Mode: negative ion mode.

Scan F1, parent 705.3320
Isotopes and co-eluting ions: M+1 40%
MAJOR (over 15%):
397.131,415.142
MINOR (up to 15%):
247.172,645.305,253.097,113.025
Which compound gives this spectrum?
Losses from the precursor: C2H4O2 to 645.305. Fragments with one fitting formula: 113.025 C5H5O3-. No confident formula. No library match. Elutes at 211 s. Collision energy 30.

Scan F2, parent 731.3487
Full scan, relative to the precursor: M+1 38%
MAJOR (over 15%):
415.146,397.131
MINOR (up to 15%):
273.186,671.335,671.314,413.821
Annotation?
Ion formula probably C35H55O16-. Elutes at 212 s. Collision energy 30.
Annotated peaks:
- m/z 273.186 C18H25O2-
- m/z 415.146 C15H27O13-

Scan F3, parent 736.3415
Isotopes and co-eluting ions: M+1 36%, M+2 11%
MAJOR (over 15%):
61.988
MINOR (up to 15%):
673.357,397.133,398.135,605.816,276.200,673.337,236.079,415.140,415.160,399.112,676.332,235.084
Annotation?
Ranked ion formulas (unconfirmed): C37H55NO12P- (94% of fragment height); C44H51NO7P- (94% of fragment height). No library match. Elutes at 212 s. Collision energy 30.

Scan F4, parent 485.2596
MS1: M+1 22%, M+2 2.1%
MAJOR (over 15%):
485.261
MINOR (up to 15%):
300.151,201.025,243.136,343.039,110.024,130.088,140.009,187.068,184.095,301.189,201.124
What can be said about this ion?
Ion formula probably C22H37N4O8-. Elutes at 212 s. Collision energy 30.
Annotated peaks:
- m/z 110.024 C5H4NO2-
- m/z 130.088 C6H12NO2-
- m/z 140.009 C4H2N3O3-
- m/z 184.095 C4H14N3O5-
- m/z 201.025 C5H5N4O5-
- m/z 201.124 C9H17N2O3-
- m/z 485.261 precursor

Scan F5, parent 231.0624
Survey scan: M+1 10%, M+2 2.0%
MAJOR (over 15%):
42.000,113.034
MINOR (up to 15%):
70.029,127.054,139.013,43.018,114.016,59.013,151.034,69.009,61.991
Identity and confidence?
Ion C8H11N2O6-, likely [M-H]- of C8H12N2O6; structure open. Class: Carboxylic acids and derivatives. Elutes at 213 s. Collision energy 30.
Annotated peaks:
- m/z 42.000 CNO-
- m/z 43.018 C2H3O-
- m/z 59.013 C2H3O2-
- m/z 70.029 C3H4NO-
- m/z 139.013 C5H3N2O3- (C3H8O3 lost)

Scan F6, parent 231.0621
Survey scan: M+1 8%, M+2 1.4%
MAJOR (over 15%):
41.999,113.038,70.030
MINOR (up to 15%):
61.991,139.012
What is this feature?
Ion formula probably C8H11N2O6-. A better scan would help confirm this. Elutes at 213 s. Collision energy 30.
Annotated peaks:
- m/z 41.999 CNO-
- m/z 70.030 C3H4NO-

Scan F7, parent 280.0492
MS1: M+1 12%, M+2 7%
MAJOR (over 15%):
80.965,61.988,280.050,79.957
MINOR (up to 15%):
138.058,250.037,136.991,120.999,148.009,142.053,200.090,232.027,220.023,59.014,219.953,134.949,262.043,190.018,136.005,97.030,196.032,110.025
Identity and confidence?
Ion formula probably C9H14NO7S-. Elutes at 216 s. Collision energy 30.
Annotated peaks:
- m/z 59.014 C2H3O2-
- m/z 80.965 HO3S-
- m/z 136.991 C3H5O4S-
- m/z 232.027 C8H10NO5S- (CH4O2 lost)
- m/z 250.037 C8H12NO6S- (CH2O lost)
- m/z 280.050 precursor

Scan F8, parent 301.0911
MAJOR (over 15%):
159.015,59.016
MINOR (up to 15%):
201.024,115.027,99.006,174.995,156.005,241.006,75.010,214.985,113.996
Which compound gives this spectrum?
Ion formula probably C13H17O8-. A better scan would help confirm this. The spectrum may be mixed. Elutes at 217 s. Collision energy 30.
Annotated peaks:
- m/z 75.010 C2H3O3-
- m/z 159.015 C2H7O8-

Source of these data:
Instrument: ABI Sciex 6600 TripleTOF
Sample: run type: pooled QC; method: HILIC, negative mode; material: Holobiont; sample source: holobiont; chromatography: HILIC; ACQUITY UPLC BEH Amide (100 x 2.1mm,1.7um)
Title: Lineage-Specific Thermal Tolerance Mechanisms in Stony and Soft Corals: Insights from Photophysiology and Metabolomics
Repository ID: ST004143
